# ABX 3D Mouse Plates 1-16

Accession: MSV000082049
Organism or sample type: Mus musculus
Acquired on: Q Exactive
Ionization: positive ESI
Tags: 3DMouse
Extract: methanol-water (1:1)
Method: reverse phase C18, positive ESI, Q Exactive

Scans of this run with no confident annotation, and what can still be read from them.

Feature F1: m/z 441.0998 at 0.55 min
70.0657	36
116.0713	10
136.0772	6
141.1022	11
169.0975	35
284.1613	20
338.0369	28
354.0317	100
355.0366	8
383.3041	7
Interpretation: Low-mass fragments fit 169.0975 C8H13N2O2+, 116.0713 C5H10NO2+, 70.0657 C4H8N+. Commonly read as 70.0657 (proline immonium), though other structures fit.

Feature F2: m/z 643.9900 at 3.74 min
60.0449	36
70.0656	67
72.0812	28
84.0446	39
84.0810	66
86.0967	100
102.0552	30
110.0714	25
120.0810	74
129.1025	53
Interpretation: Low-mass fragments fit 129.1025 C6H13N2O+, 120.0810 C8H10N+, 110.0714 C5H8N3+, 102.0552 C4H8NO2+, 86.0967 C5H12N+, 84.0810 C5H10N+, 84.0446 C4H6NO+, 72.0812 C4H10N+, 70.0656 C4H8N+, 60.0449 C2H6NO+. Commonly read as 120.0810 (phenylalanine immonium), 110.0714 (histidine immonium), 86.0967 (leucine or isoleucine immonium), though other structures fit.

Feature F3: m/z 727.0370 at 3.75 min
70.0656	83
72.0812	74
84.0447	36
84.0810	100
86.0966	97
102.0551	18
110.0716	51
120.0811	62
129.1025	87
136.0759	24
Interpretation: Low-mass fragments fit 136.0759 C8H10NO+, 129.1025 C6H13N2O+, 120.0811 C8H10N+, 102.0551 C4H8NO2+, 86.0966 C5H12N+, 84.0810 C5H10N+, 84.0447 C4H6NO+, 72.0812 C4H10N+, 70.0656 C4H8N+. Commonly read as 136.0759 (tyrosine immonium), 120.0811 (phenylalanine immonium), 86.0966 (leucine or isoleucine immonium), though other structures fit.

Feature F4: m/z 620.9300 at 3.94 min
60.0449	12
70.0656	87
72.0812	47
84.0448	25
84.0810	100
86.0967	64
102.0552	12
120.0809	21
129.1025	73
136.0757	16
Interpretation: Low-mass fragments fit 129.1025 C6H13N2O+, 120.0809 C8H10N+, 102.0552 C4H8NO2+, 86.0967 C5H12N+, 84.0810 C5H10N+, 84.0448 C4H6NO+, 72.0812 C4H10N+, 70.0656 C4H8N+, 60.0449 C2H6NO+. Commonly read as 120.0809 (phenylalanine immonium), 86.0967 (leucine or isoleucine immonium), 84.0810 (lysine or pipecolate immonium), though other structures fit.

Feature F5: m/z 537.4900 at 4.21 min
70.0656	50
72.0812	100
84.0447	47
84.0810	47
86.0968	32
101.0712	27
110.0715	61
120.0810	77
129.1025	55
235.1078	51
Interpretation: Low-mass fragments fit 129.1025 C6H13N2O+, 120.0810 C8H10N+, 110.0715 C5H8N3+, 101.0712 C4H9N2O+, 86.0968 C5H12N+, 84.0810 C5H10N+, 84.0447 C4H6NO+, 72.0812 C4H10N+, 70.0656 C4H8N+. Commonly read as 120.0810 (phenylalanine immonium), 110.0715 (histidine immonium), 86.0968 (leucine or isoleucine immonium), though other structures fit.

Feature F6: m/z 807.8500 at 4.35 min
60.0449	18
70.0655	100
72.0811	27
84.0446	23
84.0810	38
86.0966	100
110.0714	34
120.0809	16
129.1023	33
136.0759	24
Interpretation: Low-mass fragments fit 136.0759 C8H10NO+, 129.1023 C6H13N2O+, 120.0809 C8H10N+, 110.0714 C5H8N3+, 86.0966 C5H12N+, 84.0810 C5H10N+, 84.0446 C4H6NO+, 72.0811 C4H10N+, 70.0655 C4H8N+, 60.0449 C2H6NO+. Commonly read as 136.0759 (tyrosine immonium), 120.0809 (phenylalanine immonium), 110.0714 (histidine immonium), though other structures fit.

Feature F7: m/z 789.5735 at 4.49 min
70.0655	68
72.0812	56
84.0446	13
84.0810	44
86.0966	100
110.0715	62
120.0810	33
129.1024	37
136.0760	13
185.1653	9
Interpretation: Low-mass fragments fit 136.0760 C8H10NO+, 129.1024 C6H13N2O+, 120.0810 C8H10N+, 110.0715 C5H8N3+, 86.0966 C5H12N+, 84.0810 C5H10N+, 84.0446 C4H6NO+, 72.0812 C4H10N+, 70.0655 C4H8N+. Commonly read as 120.0810 (phenylalanine immonium), 110.0715 (histidine immonium), 86.0966 (leucine or isoleucine immonium), though other structures fit.

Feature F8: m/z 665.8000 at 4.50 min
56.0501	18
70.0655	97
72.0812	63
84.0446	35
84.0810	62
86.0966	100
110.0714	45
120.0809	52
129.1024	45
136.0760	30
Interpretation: Low-mass fragments fit 136.0760 C8H10NO+, 129.1024 C6H13N2O+, 120.0809 C8H10N+, 110.0714 C5H8N3+, 86.0966 C5H12N+, 84.0810 C5H10N+, 84.0446 C4H6NO+, 72.0812 C4H10N+, 70.0655 C4H8N+, 56.0501 C3H6N+. Commonly read as 136.0760 (tyrosine immonium), 120.0809 (phenylalanine immonium), 110.0714 (histidine immonium), though other structures fit.

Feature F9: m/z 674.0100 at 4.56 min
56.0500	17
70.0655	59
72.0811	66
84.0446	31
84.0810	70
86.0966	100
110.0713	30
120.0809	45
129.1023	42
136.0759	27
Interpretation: Low-mass fragments fit 136.0759 C8H10NO+, 120.0809 C8H10N+, 110.0713 C5H8N3+, 86.0966 C5H12N+, 84.0810 C5H10N+, 84.0446 C4H6NO+, 72.0811 C4H10N+, 70.0655 C4H8N+, 56.0500 C3H6N+. Commonly read as 136.0759 (tyrosine immonium), 120.0809 (phenylalanine immonium), 110.0713 (histidine immonium), though other structures fit.

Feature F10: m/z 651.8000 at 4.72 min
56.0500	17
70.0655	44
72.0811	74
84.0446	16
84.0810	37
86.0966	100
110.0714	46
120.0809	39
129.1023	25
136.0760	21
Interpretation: Low-mass fragments fit 136.0760 C8H10NO+, 120.0809 C8H10N+, 110.0714 C5H8N3+, 86.0966 C5H12N+, 84.0810 C5H10N+, 84.0446 C4H6NO+, 72.0811 C4H10N+, 70.0655 C4H8N+, 56.0500 C3H6N+. Commonly read as 136.0760 (tyrosine immonium), 120.0809 (phenylalanine immonium), 110.0714 (histidine immonium), though other structures fit.

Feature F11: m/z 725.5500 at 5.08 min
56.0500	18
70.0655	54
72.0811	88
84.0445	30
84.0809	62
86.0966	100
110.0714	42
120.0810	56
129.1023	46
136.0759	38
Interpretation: Low-mass fragments fit 136.0759 C8H10NO+, 129.1023 C6H13N2O+, 120.0810 C8H10N+, 110.0714 C5H8N3+, 86.0966 C5H12N+, 84.0809 C5H10N+, 84.0445 C4H6NO+, 72.0811 C4H10N+, 70.0655 C4H8N+, 56.0500 C3H6N+. Commonly read as 136.0759 (tyrosine immonium), 120.0810 (phenylalanine immonium), 110.0714 (histidine immonium), though other structures fit.

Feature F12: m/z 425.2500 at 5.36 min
96.0183	49
97.0263	9 <C3H6NaO2+>
156.0396	11
169.0475	13 <C6H10NaO4+>
233.9954	8
269.1365	14 <C12H22NaO5+>
295.1504	11
299.1473	12 <C13H24NaO6+>
337.1628	100 <C16H26NaO6+ (C5H12O lost)>
425.2494	95 <C21H38NaO7+ precursor>
Interpretation: C21H38NaO7+; most likely C21H38O7 as [M+Na]+. No structure assigned. A better scan would help confirm this.

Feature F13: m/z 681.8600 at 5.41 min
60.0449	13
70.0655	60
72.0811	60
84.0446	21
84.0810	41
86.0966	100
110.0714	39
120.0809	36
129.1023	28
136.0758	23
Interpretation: Low-mass fragments fit 129.1023 C6H13N2O+, 120.0809 C8H10N+, 110.0714 C5H8N3+, 86.0966 C5H12N+, 84.0810 C5H10N+, 84.0446 C4H6NO+, 72.0811 C4H10N+, 70.0655 C4H8N+, 60.0449 C2H6NO+. Commonly read as 120.0809 (phenylalanine immonium), 110.0714 (histidine immonium), 86.0966 (leucine or isoleucine immonium), though other structures fit.

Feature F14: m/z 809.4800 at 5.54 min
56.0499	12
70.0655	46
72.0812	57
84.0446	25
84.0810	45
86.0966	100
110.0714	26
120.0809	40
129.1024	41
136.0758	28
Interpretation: Low-mass fragments fit 136.0758 C8H10NO+, 129.1024 C6H13N2O+, 120.0809 C8H10N+, 110.0714 C5H8N3+, 86.0966 C5H12N+, 84.0810 C5H10N+, 84.0446 C4H6NO+, 72.0812 C4H10N+, 70.0655 C4H8N+, 56.0499 C3H6N+. Commonly read as 136.0758 (tyrosine immonium), 120.0809 (phenylalanine immonium), 110.0714 (histidine immonium), though other structures fit.

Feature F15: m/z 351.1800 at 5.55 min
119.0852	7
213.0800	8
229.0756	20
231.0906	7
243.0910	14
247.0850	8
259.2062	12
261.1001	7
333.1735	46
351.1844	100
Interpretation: Low-mass fragments fit 119.0852 C9H11+.

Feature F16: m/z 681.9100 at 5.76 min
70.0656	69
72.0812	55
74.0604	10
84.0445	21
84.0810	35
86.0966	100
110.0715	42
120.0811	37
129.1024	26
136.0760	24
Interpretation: Low-mass fragments fit 136.0760 C8H10NO+, 129.1024 C6H13N2O+, 120.0811 C8H10N+, 110.0715 C5H8N3+, 86.0966 C5H12N+, 84.0810 C5H10N+, 84.0445 C4H6NO+, 74.0604 C3H8NO+, 72.0812 C4H10N+, 70.0656 C4H8N+. Commonly read as 136.0760 (tyrosine immonium), 120.0811 (phenylalanine immonium), 110.0715 (histidine immonium), though other structures fit.

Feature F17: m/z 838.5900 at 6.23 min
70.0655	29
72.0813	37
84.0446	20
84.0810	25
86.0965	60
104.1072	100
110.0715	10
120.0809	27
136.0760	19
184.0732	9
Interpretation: Low-mass fragments fit 136.0760 C8H10NO+, 120.0809 C8H10N+, 110.0715 C5H8N3+, 104.1072 C5H14NO+, 86.0965 C5H12N+, 84.0810 C5H10N+, 84.0446 C4H6NO+, 72.0813 C4H10N+, 70.0655 C4H8N+. Commonly read as 136.0760 (tyrosine immonium), 120.0809 (phenylalanine immonium), 104.1072 (choline), though other structures fit.

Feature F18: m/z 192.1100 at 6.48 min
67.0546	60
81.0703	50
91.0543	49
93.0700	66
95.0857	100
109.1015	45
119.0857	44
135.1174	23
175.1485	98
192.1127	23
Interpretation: Tentative composition C12H15O2+. The selected precursor is its M+1 isotope peak.

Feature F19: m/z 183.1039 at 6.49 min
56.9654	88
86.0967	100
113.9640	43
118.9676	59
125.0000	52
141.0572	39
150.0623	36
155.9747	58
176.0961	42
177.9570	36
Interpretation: Mass differences fit C3H6 to 141.0572.

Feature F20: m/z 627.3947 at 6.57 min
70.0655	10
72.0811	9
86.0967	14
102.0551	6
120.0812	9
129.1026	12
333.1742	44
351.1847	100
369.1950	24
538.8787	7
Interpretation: Low-mass fragments fit 129.1026 C6H13N2O+, 120.0812 C8H10N+, 102.0551 C4H8NO2+, 86.0967 C5H12N+, 72.0811 C4H10N+, 70.0655 C4H8N+. Ranked ion formulas (unconfirmed): C43H51N2O2+ 0.08.

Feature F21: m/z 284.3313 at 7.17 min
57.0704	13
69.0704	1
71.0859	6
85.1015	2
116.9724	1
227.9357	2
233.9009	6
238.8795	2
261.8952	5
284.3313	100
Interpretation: Low-mass fragments fit 85.1015 C6H13+, 71.0859 C5H11+, 69.0704 C5H9+, 57.0704 C4H9+.

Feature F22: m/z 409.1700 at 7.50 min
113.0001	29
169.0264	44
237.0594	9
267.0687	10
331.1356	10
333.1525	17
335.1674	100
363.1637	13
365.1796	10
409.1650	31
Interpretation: Mass differences fit CH2O2 to 363.1637.

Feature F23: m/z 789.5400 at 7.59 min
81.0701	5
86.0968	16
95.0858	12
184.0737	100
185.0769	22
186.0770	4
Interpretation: Low-mass fragments fit 95.0858 C7H11+, 86.0968 C5H12N+, 81.0701 C6H9+.

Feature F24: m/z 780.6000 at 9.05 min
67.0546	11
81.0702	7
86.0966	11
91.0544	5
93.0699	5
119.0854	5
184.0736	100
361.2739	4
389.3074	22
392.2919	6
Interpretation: Low-mass fragments fit 91.0544 C7H7+, 86.0966 C5H12N+, 81.0702 C6H9+, 67.0546 C5H7+.
